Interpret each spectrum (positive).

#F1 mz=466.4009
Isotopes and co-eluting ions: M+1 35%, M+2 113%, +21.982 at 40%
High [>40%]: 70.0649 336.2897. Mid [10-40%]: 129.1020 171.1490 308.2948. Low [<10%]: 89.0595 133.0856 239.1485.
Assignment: Candidate ion formulas, none certain: C27H52N3O3+ (91% of fragment height). The first would be C27H51N3O3 as [M+H]+. Under C27H52N3O3+: peaks explained: 336.2897 C21H38NO2+, 308.2948 C20H38NO+, 171.1490 C9H19N2O+, 129.1020 C6H13N2O+, 70.0649 C4H8N+. Retention 187 s. Energy setting: 35.

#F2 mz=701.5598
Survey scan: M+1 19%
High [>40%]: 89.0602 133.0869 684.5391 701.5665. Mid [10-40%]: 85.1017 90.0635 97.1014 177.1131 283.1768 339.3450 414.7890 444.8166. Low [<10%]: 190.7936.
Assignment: Composition C36H78NO11+; not identified further. The selected precursor is its M+1 isotope peak. Retention 187 s. Energy setting: 35.

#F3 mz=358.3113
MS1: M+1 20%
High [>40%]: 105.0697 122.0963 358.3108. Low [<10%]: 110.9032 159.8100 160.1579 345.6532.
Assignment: Best ion formula, uncertain: C24H40NO+. (p = 0.61). Retention 189 s. Energy setting: 35.
Peaks:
  105.0697 C8H9+
  122.0963 C8H12N+
  358.3108 precursor

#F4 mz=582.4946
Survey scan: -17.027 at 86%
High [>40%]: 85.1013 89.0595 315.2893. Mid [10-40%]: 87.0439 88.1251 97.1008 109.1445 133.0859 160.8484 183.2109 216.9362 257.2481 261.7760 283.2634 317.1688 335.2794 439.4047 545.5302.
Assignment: C31H68NO8+; most likely C31H64O8 as [M+NH4]+. No structure assigned. (p = 0.84). Retention 190 s. Energy setting: 35.
Peaks:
  85.1013 C6H13+
  87.0439 C4H7O2+
  97.1008 C7H13+
  183.2109 C13H27+
  257.2481 C16H33O2+
  283.2634 C18H35O2+
  315.2893 C19H39O3+
  335.2794 C18H39O5+

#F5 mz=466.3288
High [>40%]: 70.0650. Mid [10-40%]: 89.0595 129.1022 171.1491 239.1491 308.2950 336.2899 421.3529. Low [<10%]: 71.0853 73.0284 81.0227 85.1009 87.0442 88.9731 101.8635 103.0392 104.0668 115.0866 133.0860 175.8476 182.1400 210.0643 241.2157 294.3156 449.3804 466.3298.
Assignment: Probably LPE O-18:1, C23H48NO6P, as [M+H]+. A better scan would help confirm this. (p = 0.81). Retention 190 s. Energy setting: 35.
Peaks:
  70.0650 C4H8N+
  71.0853 C5H11+
  85.1009 C6H13+
  103.0392 C4H7O3+
  241.2157 C15H29O2+
  294.3156 C20H40N+
  308.2950 C20H38NO+
  336.2899 C21H38NO2+
  466.3298 precursor

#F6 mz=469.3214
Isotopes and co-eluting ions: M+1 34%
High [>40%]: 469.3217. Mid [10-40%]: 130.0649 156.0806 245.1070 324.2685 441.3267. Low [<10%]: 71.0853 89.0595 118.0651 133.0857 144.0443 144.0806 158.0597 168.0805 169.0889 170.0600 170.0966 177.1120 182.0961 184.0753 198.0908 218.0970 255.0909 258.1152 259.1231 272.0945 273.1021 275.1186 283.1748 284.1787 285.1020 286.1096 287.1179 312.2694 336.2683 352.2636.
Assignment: Losses from the precursor: CO to 441.3267. Fragments with one fitting formula: 170.0966 C12H12N+, 156.0806 C11H10N+, 144.0806 C10H10N+, 130.0649 C9H8N+, 118.0651 C8H8N+, 89.0595 C4H9O2+, 71.0853 C5H11+. Retention 190 s. Energy setting: 35.

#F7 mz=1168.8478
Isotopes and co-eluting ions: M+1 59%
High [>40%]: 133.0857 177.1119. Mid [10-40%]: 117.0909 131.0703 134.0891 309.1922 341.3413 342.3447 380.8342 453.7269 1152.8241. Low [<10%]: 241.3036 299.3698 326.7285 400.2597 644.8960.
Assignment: Tentatively CCCCCCCCCCCCCCCCCCOCCOCCOCCOCCOCCOCCOCCOCCOCCOCCOCCOCCOCCOCCOCCOCCOCCOCCOCCOCCO or a related isomer (C58H118O21, [M+NH4]+). (p = 0.51). Retention 190 s. Energy setting: 35.
Peaks:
  117.0909 C6H13O2+
  131.0703 C6H11O3+
  177.1119 C8H17O4+
  309.1922 C17H27NO4+•
  341.3413 C22H45O2+
Candidates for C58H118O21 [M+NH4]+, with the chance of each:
  CCCCCCCCCCCCCCCCCCOCCOCCOCCOCCOCCOCCOCCOCCOCCOCCOCCOCCOCCOCCOCCOCCOCCOCCOCCOCCO 33%
  none of these 67%

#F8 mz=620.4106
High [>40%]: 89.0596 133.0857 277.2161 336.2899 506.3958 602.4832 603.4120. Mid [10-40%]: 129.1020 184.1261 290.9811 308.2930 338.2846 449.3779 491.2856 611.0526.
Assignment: Fragments with one fitting formula: 129.1020 C6H13N2O+, 89.0596 C4H9O2+. Retention 191 s. Energy setting: 35.

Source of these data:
Source: Homo sapiens
MS platform: Obitrap ID-X Tribrid
Study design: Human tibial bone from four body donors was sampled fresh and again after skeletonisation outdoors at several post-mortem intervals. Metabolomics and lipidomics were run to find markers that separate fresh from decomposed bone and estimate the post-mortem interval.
Run details: method: reversed-phase C18, positive ESI, lipidomics; clinical group: deceased body donor; material: tibial bone; decomposition stage: Skeletonised; time: 834 days post-mortem
Dataset: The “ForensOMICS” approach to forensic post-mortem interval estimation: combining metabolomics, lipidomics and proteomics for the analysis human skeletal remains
